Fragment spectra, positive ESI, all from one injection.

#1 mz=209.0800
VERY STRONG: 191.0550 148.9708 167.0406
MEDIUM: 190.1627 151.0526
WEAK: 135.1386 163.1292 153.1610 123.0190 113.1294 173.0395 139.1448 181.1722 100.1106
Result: Tentative composition C11H13O4+. A better scan would help confirm this. Much of the strong signal is not assigned to this ion. It comes off at 13.8 min.

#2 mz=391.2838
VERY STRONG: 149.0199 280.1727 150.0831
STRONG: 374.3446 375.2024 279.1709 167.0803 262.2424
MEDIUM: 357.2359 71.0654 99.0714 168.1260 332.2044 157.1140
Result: Tentative composition C24H39O4+. Much of the strong signal is not assigned to this ion. It comes off at 13.7 min.

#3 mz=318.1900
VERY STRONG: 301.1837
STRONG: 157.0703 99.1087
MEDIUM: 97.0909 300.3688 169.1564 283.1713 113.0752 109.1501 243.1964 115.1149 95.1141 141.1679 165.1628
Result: Composition C15H28NO6+; not identified further. A better scan would help confirm this. Much of the strong signal is not assigned to this ion. It comes off at 13.8 min.

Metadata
Organism or sample type: Homo sapiens
MS platform: LTQ Orbitrap Velos
Time: 8 h
Extract: chloroform/methanol lipid phase (MPLEx)
Treatment: Ebola virus infection
Material: hepatocarcinoma cell line cells
Method: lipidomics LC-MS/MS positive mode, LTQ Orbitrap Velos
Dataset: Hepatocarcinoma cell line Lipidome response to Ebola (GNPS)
